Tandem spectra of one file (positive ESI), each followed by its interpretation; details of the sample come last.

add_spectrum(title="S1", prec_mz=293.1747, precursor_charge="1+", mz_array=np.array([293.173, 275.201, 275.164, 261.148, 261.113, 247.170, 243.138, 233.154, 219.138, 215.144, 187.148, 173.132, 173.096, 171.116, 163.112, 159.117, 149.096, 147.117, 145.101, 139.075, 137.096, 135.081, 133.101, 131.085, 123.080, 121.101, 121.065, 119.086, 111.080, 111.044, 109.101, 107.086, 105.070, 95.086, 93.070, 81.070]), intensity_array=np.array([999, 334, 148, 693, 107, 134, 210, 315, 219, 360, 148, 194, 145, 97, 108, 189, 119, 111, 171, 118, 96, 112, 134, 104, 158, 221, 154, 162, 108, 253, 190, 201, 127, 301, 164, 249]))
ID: Neutral losses: H2O to 275.164, CH4O to 261.148, CH2O2 to 247.170, C2H4O2 to 233.154. Low-mass fragments fit 173.132 C13H17+, 163.112 C11H15O+, 159.117 C12H15+, 149.096 C10H13O+, 147.117 C11H15+, 145.101 C11H13+, 137.096 C9H13O+, 135.081 C9H11O+, 133.101 C10H13+, 131.085 C10H11+, 123.080 C8H11O+, 121.101 C9H13+, 121.065 C8H9O+, 119.086 C9H11+, 111.080 C7H11O+, 111.044 C6H7O2+, 109.101 C8H13+, 107.086 C8H11+, 105.070 C8H9+, 95.086 C7H11+, 93.070 C7H9+, 81.070 C6H9+. No confident formula. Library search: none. Elutes at 9.1 min.

add_spectrum(title="S2", prec_mz=311.1855, precursor_charge="1+", mz_array=np.array([293.212, 275.201, 270.179, 261.185, 261.150, 247.133, 233.154, 229.122, 219.139, 201.127, 196.141, 195.138, 195.102, 185.118, 173.133, 167.107, 159.117, 155.107, 151.111, 145.101, 143.070, 137.096, 135.117, 133.101, 123.117, 123.081, 121.101, 119.086, 111.081, 109.101, 107.086, 101.023, 99.080, 95.086, 93.070, 81.070]), intensity_array=np.array([371, 304, 346, 298, 443, 249, 410, 267, 276, 435, 455, 302, 367, 256, 274, 485, 430, 679, 249, 307, 459, 523, 359, 350, 256, 551, 410, 355, 505, 999, 456, 577, 811, 879, 364, 573]), annotation=["", "", "", "", "C16H21O3+ loss of CH6O2", "C15H19O3+ loss of C2H8O2", "C15H21O2+ loss of C2H6O3", "C15H17O2+ loss of C2H10O3", "C14H19O2+ loss of C3H8O3", "C14H17O+ loss of C3H10O4", "", "C12H19O2+ loss of C5H8O3", "C11H15O3+ loss of C6H12O2", "C10H17O3+ loss of C7H10O2", "C13H17+ loss of C4H10O5", "C10H15O2+ loss of C7H12O3", "C12H15+ loss of C5H12O5", "C9H15O2+ loss of C8H12O3", "C10H15O+ loss of C7H12O4", "C11H13+ loss of C6H14O5", "C7H11O3+ loss of C10H16O2", "C9H13O+ loss of C8H14O4", "C10H15+ loss of C7H12O5", "C10H13+ loss of C7H14O5", "C9H15+ loss of C8H12O5", "C8H11O+ loss of C9H16O4", "C9H13+ loss of C8H14O5", "C9H11+ loss of C8H16O5", "C7H11O+", "C8H13+", "C8H11+", "C4H5O3+", "C6H11O+", "C7H11+", "C7H9+", "C6H9+"])
ID: Ion formula probably C17H27O5+. Elutes at 9.3 min.
Ranked candidates for C17H26O5 [M+H]+: Botrydial, CC(=O)OC1CC(C)C(C=O)C2(O)C1C(C)(C)CC2(C)C=O, p=0.31; 3-Hydroxy-6,8-dimethoxy-7(11)-eremophilen-12,8-olide, COC1C2=C(C)C(=O)OC2(OC)CC2CCC(O)C(C)C21C, p=0.04; COC1C2=C(C)C(=O)OC2(OC)CC2(O)CCCC(C)C12C, p=0.04; something else, p=0.61

add_spectrum(title="S3", prec_mz=345.2638, precursor_charge="1+", mz_array=np.array([327.195, 313.180, 309.242, 296.193, 295.227, 285.149, 278.184, 277.216, 260.172, 250.189, 217.143, 183.138, 167.107, 165.127, 161.133, 155.107, 149.096, 147.117, 139.112, 133.101, 131.086, 125.096, 123.081, 121.101, 119.086, 113.096, 109.101, 107.086, 105.070, 99.081, 97.065, 95.086, 93.070, 85.101, 81.070, 79.054]), intensity_array=np.array([126, 135, 469, 299, 353, 181, 308, 999, 146, 198, 242, 243, 126, 265, 156, 167, 219, 309, 535, 150, 167, 131, 142, 666, 198, 280, 193, 286, 152, 156, 151, 470, 278, 272, 384, 184]), annotation=["", "", "C19H33O3+ loss of 2 H2O", "", "C18H31O3+ loss of CH6O2", "", "", "C18H29O2+ loss of CH8O3", "", "", "C11H21O4+ loss of C8H16O", "C11H19O2+ loss of C8H18O3", "C10H15O2+ loss of C9H22O3", "C11H17O+ loss of C8H20O4", "C12H17+ loss of C7H20O5", "C9H15O2+ loss of C10H22O3", "C10H13O+ loss of C9H24O4", "C11H15+ loss of C8H22O5", "C9H15O+", "C10H13+", "C10H11+", "C8H13O+", "C8H11O+", "C9H13+", "C9H11+", "C7H13O+", "C8H13+", "C8H11+", "C8H9+", "C6H11O+", "C6H9O+", "C7H11+", "C7H9+", "C6H13+", "C6H9+", "C6H7+"])
ID: Tentatively the lipid FA 18:1;O3 methyl ester (C19H36O5, [M+H]+). Elutes at 9.0 min.

add_spectrum(title="S4", prec_mz=263.2218, precursor_charge="1+", mz_array=np.array([245.154, 231.138, 231.102, 213.090, 203.143, 203.107, 189.091, 185.096, 157.101, 151.097, 133.086, 107.070, 89.060]), intensity_array=np.array([49, 75, 89, 48, 54, 96, 55, 44, 40, 502, 150, 46, 999]), annotation=["", "", "", "", "", "", "", "", "", "C6H15O4+ loss of C8H16", "", "C4H11O3+ loss of C10H20O", ""])
ID: [M+H]+ of C14H30O4; a weak lead is 2-[2-(2-octoxyethoxy)ethoxy]ethanol, CCCCCCCCOCCOCCOCCO or something close to it. Class: Organooxygen compounds. Elutes at 8.9 min.
Ranked candidates for C14H30O4 [M+H]+: 2-[2-(2-octoxyethoxy)ethoxy]ethanol, CCCCCCCCOCCOCCOCCO, p=0.20; something else, p=0.80

add_spectrum(title="S5", prec_mz=234.1702, precursor_charge="1+", mz_array=np.array([217.144, 203.128, 185.117, 157.122, 153.091, 135.081, 125.096, 107.086, 97.101, 83.086]), intensity_array=np.array([82, 999, 114, 58, 152, 133, 480, 131, 256, 52]), annotation=["C11H21O4+ loss of NH3", "C10H19O4+ loss of CH5N", "C10H17O3+ loss of CH7NO", "C9H17O2+ loss of C2H7NO2", "C9H13O2+ loss of C2H11NO2", "C9H11O+ loss of C2H13NO3", "C8H13O+ loss of C3H11NO3", "C8H11+ loss of C3H13NO4", "C7H13+ loss of C4H11NO4", "C6H11+ loss of C5H13NO4"])
ID: Tentatively Dimethyl azelate, COC(=O)CCCCCCCC(=O)OC (C11H20O4, [M+NH4]+). Class: Fatty Acyls. Elutes at 8.7 min.
Ranked candidates for C11H20O4 [M+NH4]+: Dimethyl azelate, COC(=O)CCCCCCCC(=O)OC, p=0.52; 10-Methoxy-10-oxodecanoic acid, COC(=O)CCCCCCCCC(=O)O, p=0.06; something else, p=0.42

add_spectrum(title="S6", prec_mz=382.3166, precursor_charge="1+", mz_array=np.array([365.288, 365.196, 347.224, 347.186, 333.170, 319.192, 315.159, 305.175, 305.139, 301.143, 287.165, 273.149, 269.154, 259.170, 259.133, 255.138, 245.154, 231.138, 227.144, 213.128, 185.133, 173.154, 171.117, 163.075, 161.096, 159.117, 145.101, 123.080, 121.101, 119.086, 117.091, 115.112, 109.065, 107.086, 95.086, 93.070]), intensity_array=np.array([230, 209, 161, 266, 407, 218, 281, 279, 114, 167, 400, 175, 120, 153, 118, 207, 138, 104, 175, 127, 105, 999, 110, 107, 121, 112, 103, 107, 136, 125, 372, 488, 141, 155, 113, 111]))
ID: Ion C19H44NO6+, likely [M+NH4]+ of C19H40O6; structure open. Elutes at 9.1 min.

add_spectrum(title="S7", prec_mz=337.1992, precursor_charge="1+", mz_array=np.array([337.199, 319.226, 319.189, 305.175, 287.165, 277.180, 273.149, 263.164, 259.170, 249.183, 245.154, 245.118, 231.138, 227.144, 217.122, 199.148, 199.112, 171.117, 161.096, 159.117, 157.101, 149.097, 147.117, 145.101, 133.101, 131.086, 125.060, 123.117, 123.081, 121.101, 119.086, 109.101, 109.065, 107.086, 95.086, 81.070]), intensity_array=np.array([999, 50, 157, 73, 44, 35, 35, 34, 68, 113, 75, 47, 37, 43, 42, 34, 42, 53, 38, 36, 38, 40, 37, 51, 39, 38, 49, 37, 69, 57, 66, 58, 37, 58, 49, 45]), annotation=["C17H30NaO5+ (precursor)", "", "C17H28NaO4+ loss of H2O", "", "", "C17H25O3+ loss of H5NaO2", "", "C16H23O3+ loss of CH7NaO2", "C17H23O2+ loss of H7NaO3", "C14H26NaO2+ loss of C3H4O3", "C16H21O2+ loss of CH9NaO3", "", "C15H19O2+ loss of C2H11NaO3", "C16H19O+ loss of CH11NaO4", "C14H17O2+ loss of C3H13NaO3", "C15H19+ loss of C2H11NaO5", "C14H15O+ loss of C3H15NaO4", "C13H15+ loss of C4H15NaO5", "C11H13O+ loss of C6H17NaO4", "C12H15+ loss of C5H15NaO5", "C12H13+ loss of C5H17NaO5", "C10H13O+ loss of C7H17NaO4", "C11H15+ loss of C6H15NaO5", "C11H13+ loss of C6H17NaO5", "C10H13+", "C10H11+", "C7H9O2+", "C9H15+", "C8H11O+", "C9H13+", "C9H11+", "C8H13+", "C7H9O+", "C8H11+", "C7H11+", "C6H9+"])
ID: Ion formula probably C17H30NaO5+. Another ion of the same compound would help confirm this. Elutes at 9.1 min.

add_spectrum(title="S8", prec_mz=281.1749, precursor_charge="1+", mz_array=np.array([281.175, 263.201, 263.166, 249.149, 245.191, 235.206, 227.180, 221.154, 217.195, 203.180, 193.122, 179.143, 179.107, 175.148, 165.127, 161.133, 161.096, 151.112, 149.133, 147.117, 137.133, 137.096, 135.117, 133.101, 123.117, 123.081, 121.101, 119.086, 109.101, 107.086, 105.070, 97.101, 95.086, 93.070, 83.086, 81.070]), intensity_array=np.array([91, 999, 70, 611, 86, 215, 72, 214, 100, 69, 67, 65, 85, 160, 87, 115, 78, 111, 79, 141, 82, 75, 106, 140, 82, 88, 125, 130, 164, 141, 76, 78, 171, 101, 89, 165]), annotation=["C16H25O4+ (precursor)", "", "", "C15H21O3+ loss of CH4O", "", "", "", "C14H21O2+ loss of C2H4O2", "", "C15H23+ loss of CH2O4", "C12H17O2+ loss of C4H8O2", "C12H19O+ loss of C4H6O3", "C11H15O2+ loss of C5H10O2", "C13H19+ loss of C3H6O4", "C11H17O+ loss of C5H8O3", "C12H17+ loss of C4H8O4", "C11H13O+ loss of C5H12O3", "C10H15O+ loss of C6H10O3", "C11H17+ loss of C5H8O4", "C11H15+ loss of C5H10O4", "C10H17+ loss of C6H8O4", "C9H13O+ loss of C7H12O3", "C10H15+ loss of C6H10O4", "C10H13+ loss of C6H12O4", "C9H15+ loss of C7H10O4", "C8H11O+ loss of C8H14O3", "C9H13+ loss of C7H12O4", "C9H11+ loss of C7H14O4", "C8H13+ loss of C8H12O4", "C8H11+ loss of C8H14O4", "C8H9+ loss of C8H16O4", "C7H13+ loss of C9H12O4", "C7H11+ loss of C9H14O4", "C7H9+ loss of C9H16O4", "C6H11+ loss of C10H14O4", "C6H9+"])
ID: Composition C16H25O4+; not identified further. May be an in-source fragment. Elutes at 9.3 min.

add_spectrum(title="S9", prec_mz=313.2010, precursor_charge="1+", mz_array=np.array([281.177, 281.092, 277.216, 268.263, 267.175, 263.165, 253.159, 253.121, 245.154, 235.169, 229.123, 227.143, 217.159, 199.148, 183.117, 169.101, 161.133, 161.096, 153.092, 137.096, 135.117, 133.101, 125.097, 123.080, 121.101, 119.086, 111.081, 109.101, 109.065, 107.086, 105.070, 95.086, 93.070, 91.054, 83.050, 81.070]), intensity_array=np.array([254, 283, 211, 518, 183, 999, 196, 197, 345, 431, 329, 195, 281, 212, 193, 250, 198, 262, 181, 221, 257, 308, 237, 251, 418, 300, 306, 508, 190, 388, 215, 465, 268, 443, 198, 334]), annotation=["", "", "", "", "", "C16H23O3+ loss of CH6O2", "", "", "C16H21O2+ loss of CH8O3", "C15H23O2+ loss of C2H6O3", "C15H17O2+ loss of C2H12O3", "C16H19O+ loss of CH10O4", "C15H21O+ loss of C2H8O4", "C15H19+ loss of C2H10O5", "C14H15+ loss of C3H14O5", "C13H13+ loss of C4H16O5", "C12H17+ loss of C5H12O5", "C11H13O+ loss of C6H16O4", "C9H13O2+ loss of C8H16O3", "C9H13O+ loss of C8H16O4", "C10H15+ loss of C7H14O5", "C10H13+ loss of C7H16O5", "C8H13O+ loss of C9H16O4", "C8H11O+ loss of C9H18O4", "C9H13+ loss of C8H16O5", "C9H11+ loss of C8H18O5", "C7H11O+", "C8H13+", "C7H9O+", "C8H11+", "C8H9+", "C7H11+", "C7H9+", "C7H7+", "C5H7O+", "C6H9+"])
ID: Ion formula probably C17H29O5+. Elutes at 8.9 min.
Ranked candidates for C17H28O5 [M+H]+: CC(=O)OC1C(C(C)(C)O)CCC2(C)OC2CCC2(C)OC12, p=0.17; CC(=O)OC1C(C(C)C)CCC2(C)OC2CC(O)C2(C)OC12, p=0.16; CC(=O)OC1C(C(C)C)CCC2(C)OC2C(O)CC2(C)OC12 (in silico), p=0.03; something else, p=0.64

add_spectrum(title="S10", prec_mz=321.1677, precursor_charge="1+", mz_array=np.array([321.168, 303.196, 303.160, 289.180, 289.143, 285.184, 271.134, 261.185, 261.150, 247.133, 243.175, 243.138, 233.154, 229.123, 201.128, 201.090, 197.133, 187.112, 183.117, 173.133, 173.096, 159.117, 145.101, 135.080, 133.102, 121.101, 119.086, 111.044, 109.101, 109.065, 107.085, 105.070, 95.086, 95.049, 93.070, 81.070]), intensity_array=np.array([999, 102, 38, 48, 94, 43, 44, 35, 64, 69, 41, 78, 39, 74, 66, 37, 36, 61, 51, 48, 39, 58, 53, 44, 46, 61, 60, 39, 39, 39, 50, 36, 84, 40, 47, 41]), annotation=["C16H26NaO5+ (precursor)", "", "", "", "", "", "", "", "C16H21O3+ loss of H5NaO2", "C15H19O3+ loss of CH7NaO2", "", "C16H19O2+ loss of H7NaO3", "C15H21O2+ loss of CH5NaO3", "C15H17O2+ loss of CH9NaO3", "C14H17O+ loss of C2H9NaO4", "C13H13O2+ loss of C3H13NaO3", "C15H17+ loss of CH9NaO5", "C13H15O+ loss of C3H11NaO4", "C14H15+ loss of C2H11NaO5", "C13H17+ loss of C3H9NaO5", "C12H13O+ loss of C4H13NaO4", "C12H15+ loss of C4H11NaO5", "C11H13+ loss of C5H13NaO5", "C9H11O+ loss of C7H15NaO4", "C10H13+ loss of C6H13NaO5", "C9H13+", "C9H11+", "C6H7O2+", "C8H13+", "C7H9O+", "C8H11+", "C8H9+", "C7H11+", "C6H7O+", "C7H9+", "C6H9+"])
ID: Ion formula probably C16H26NaO5+. Another ion of the same compound would help confirm this. Elutes at 9.0 min.

add_spectrum(title="S11", prec_mz=251.1643, precursor_charge="1+", mz_array=np.array([251.165, 233.154, 219.138, 219.102, 205.159, 202.131, 193.122, 191.143, 191.107, 181.159, 177.127, 177.091, 174.992, 173.133, 163.148, 159.117, 151.075, 149.096, 145.101, 135.117, 135.080, 131.086, 125.060, 123.081, 121.101, 119.086, 113.060, 109.101, 107.086, 105.070, 98.984, 97.065, 95.086, 93.070, 83.049, 81.070]), intensity_array=np.array([333, 123, 166, 83, 76, 71, 54, 309, 128, 310, 87, 83, 62, 105, 96, 70, 131, 81, 92, 68, 74, 87, 87, 72, 176, 73, 75, 104, 156, 62, 999, 110, 181, 123, 87, 109]), annotation=["C15H23O3+ (precursor)", "C15H21O2+ loss of H2O", "C14H19O2+ loss of CH4O", "", "C14H21O+ loss of CH2O2", "", "C12H17O2+ loss of C3H6O", "C13H19O+ loss of C2H4O2", "C12H15O2+ loss of C3H8O", "C12H21O+ loss of C3H2O2", "C12H17O+ loss of C3H6O2", "C11H13O2+ loss of C4H10O", "", "C13H17+ loss of C2H6O3", "C12H19+ loss of C3H4O3", "C12H15+ loss of C3H8O3", "C9H11O2+ loss of C6H12O", "C10H13O+ loss of C5H10O2", "C11H13+ loss of C4H10O3", "C10H15+ loss of C5H8O3", "C9H11O+ loss of C6H12O2", "C10H11+ loss of C5H12O3", "C7H9O2+ loss of C8H14O", "C8H11O+ loss of C7H12O2", "C9H13+ loss of C6H10O3", "C9H11+ loss of C6H12O3", "C6H9O2+ loss of C9H14O", "C8H13+ loss of C7H10O3", "C8H11+ loss of C7H12O3", "C8H9+ loss of C7H14O3", "", "C6H9O+ loss of C9H14O2", "C7H11+ loss of C8H12O3", "C7H9+ loss of C8H14O3", "C5H7O+ loss of C10H16O2", "C6H9+ loss of C9H14O3"])
ID: Ion C15H23O3+, likely [M+H]+ of C15H22O3; structure open. Elutes at 8.8 min.

add_spectrum(title="S12", prec_mz=331.2118, precursor_charge="1+", mz_array=np.array([313.180, 299.165, 299.128, 296.231, 285.184, 271.166, 271.134, 263.201, 253.159, 239.106, 211.148, 197.133, 161.096, 161.081, 153.128, 147.065, 143.070, 139.112, 135.117, 133.101, 129.054, 125.060, 123.081, 121.101, 119.086, 115.076, 111.080, 111.044, 109.101, 107.086, 105.070, 97.065, 95.086, 93.070, 83.049, 81.070]), intensity_array=np.array([378, 212, 220, 270, 282, 309, 243, 543, 235, 225, 269, 229, 227, 231, 243, 214, 999, 361, 493, 329, 434, 392, 268, 520, 219, 420, 340, 890, 471, 331, 229, 421, 411, 370, 268, 345]), annotation=["", "", "", "", "", "", "", "", "", "", "C16H19+ loss of CH12O6", "C15H17+ loss of C2H14O6", "C11H13O+ loss of C6H18O5", "C7H13O4+ loss of C10H18O2", "C10H17O+ loss of C7H14O5", "C6H11O4+ loss of C11H20O2", "C7H11O3+ loss of C10H20O3", "C9H15O+ loss of C8H16O5", "C10H15+ loss of C7H16O6", "C10H13+ loss of C7H18O6", "C6H9O3+", "C7H9O2+", "C8H11O+", "C9H13+", "C9H11+", "C6H11O2+", "C7H11O+", "C6H7O2+", "C8H13+", "C8H11+", "C8H9+", "C6H9O+", "C7H11+", "C7H9+", "C5H7O+", "C6H9+"])
ID: Ion C17H31O6+, likely [M+H]+ of C17H30O6; structure open. Elutes at 9.1 min.

add_spectrum(title="S13", prec_mz=332.3313, precursor_charge="1+", mz_array=np.array([332.331, 315.196, 297.211, 283.190, 265.180, 255.137, 247.169, 240.269, 237.185, 219.174, 209.190, 201.163, 195.174, 165.055, 153.091, 145.101, 141.091, 135.117, 121.101, 119.086, 113.060, 109.101, 107.086, 97.065, 95.086, 91.054, 81.070]), intensity_array=np.array([999, 23, 32, 199, 120, 15, 44, 229, 75, 21, 19, 22, 43, 39, 16, 17, 30, 33, 24, 16, 20, 28, 20, 17, 30, 371, 23]), annotation=["C23H42N+ (precursor)", "", "", "", "", "", "", "C16H34N+ loss of C7H8", "", "", "", "", "", "", "", "C11H13+ loss of C12H29N", "", "C10H15+ loss of C13H27N", "C9H13+", "C9H11+", "", "C8H13+", "C8H11+", "", "C7H11+", "C7H7+", "C6H9+"])
ID: [M]+ of C23H42N; a weak lead is Benzyl-dimethyl-tetradecylammonium, CCCCCCCCCCCCCC[N+](C)(C)Cc1ccccc1 or something close to it. Elutes at 9.2 min.
Ranked candidates for C23H42N [M]+: Benzyl-dimethyl-tetradecylammonium, CCCCCCCCCCCCCC[N+](C)(C)Cc1ccccc1, p=0.13; something else, p=0.87

add_spectrum(title="S14", prec_mz=297.1698, precursor_charge="1+", mz_array=np.array([279.196, 265.145, 247.169, 247.133, 233.117, 219.174, 219.138, 215.107, 205.123, 201.164, 187.112, 169.101, 163.112, 159.117, 153.091, 145.101, 143.070, 139.075, 137.096, 135.117, 133.101, 129.055, 125.096, 123.117, 123.080, 121.101, 121.065, 119.086, 115.075, 111.044, 109.101, 107.086, 101.060, 95.086, 93.070, 81.070]), intensity_array=np.array([280, 380, 359, 719, 571, 296, 903, 999, 539, 392, 954, 393, 404, 548, 543, 585, 320, 741, 370, 615, 338, 714, 300, 320, 522, 540, 273, 282, 436, 783, 574, 436, 421, 766, 459, 703]), annotation=["", "", "", "C15H19O3+ loss of CH6O2", "C14H17O3+ loss of C2H8O2", "C15H23O+ loss of CH2O4", "C14H19O2+ loss of C2H6O3", "C14H15O2+ loss of C2H10O3", "C13H17O2+ loss of C3H8O3", "C15H21+ loss of CH4O5", "C13H15O+ loss of C3H10O4", "C13H13+ loss of C3H12O5", "C11H15O+ loss of C5H10O4", "C12H15+ loss of C4H10O5", "C9H13O2+ loss of C7H12O3", "C11H13+ loss of C5H12O5", "C7H11O3+ loss of C9H14O2", "C8H11O2+ loss of C8H14O3", "C9H13O+ loss of C7H12O4", "C10H15+ loss of C6H10O5", "C10H13+ loss of C6H12O5", "C6H9O3+ loss of C10H16O2", "C8H13O+ loss of C8H12O4", "C9H15+ loss of C7H10O5", "C8H11O+ loss of C8H14O4", "C9H13+ loss of C7H12O5", "C8H9O+ loss of C8H16O4", "C9H11+ loss of C7H14O5", "C6H11O2+ loss of C10H14O3", "C6H7O2+ loss of C10H18O3", "C8H13+ loss of C8H12O5", "C8H11+ loss of C8H14O5", "C5H9O2+ loss of C11H16O3", "C7H11+", "C7H9+", "C6H9+"])
ID: Ion C16H25O5+, likely [M+H]+ of C16H24O5; structure open. Elutes at 8.9 min.

add_spectrum(title="S15", prec_mz=217.1436, precursor_charge="1+", mz_array=np.array([203.128, 185.117, 171.102, 157.122, 153.091, 135.080, 125.096, 107.086, 97.101, 93.070, 83.086, 81.070, 79.055]), intensity_array=np.array([574, 72, 48, 87, 211, 250, 999, 308, 689, 74, 153, 49, 77]), annotation=["C10H19O4+ loss of CH2", "C10H17O3+ loss of CH4O", "C9H15O3+ loss of C2H6O", "C9H17O2+ loss of C2H4O2", "C9H13O2+ loss of C2H8O2", "C9H11O+ loss of C2H10O3", "C8H13O+ loss of C3H8O3", "C8H11+ loss of C3H10O4", "C7H13+ loss of C4H8O4", "C7H9+ loss of C4H12O4", "C6H11+ loss of C5H10O4", "C6H9+ loss of C5H12O4", "C6H7+ loss of C5H14O4"])
ID: [M+H]+ of C11H20O4, probably Dimethyl azelate, COC(=O)CCCCCCCC(=O)OC. Class: Fatty Acyls. Elutes at 8.7 min.
Ranked candidates for C11H20O4 [M+H]+: Dimethyl azelate, COC(=O)CCCCCCCC(=O)OC, p=0.71; 10-Methoxy-10-oxodecanoic acid, COC(=O)CCCCCCCCC(=O)O, p=0.04; something else, p=0.25

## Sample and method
Source given for the study: environmental samples
Preparation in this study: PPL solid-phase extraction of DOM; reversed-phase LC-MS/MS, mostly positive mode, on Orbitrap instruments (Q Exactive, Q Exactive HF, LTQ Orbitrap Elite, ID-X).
Method: laboratory 1
Material: algae extract 5% in marine DOM
Extract: PPL solid-phase extraction
Dataset: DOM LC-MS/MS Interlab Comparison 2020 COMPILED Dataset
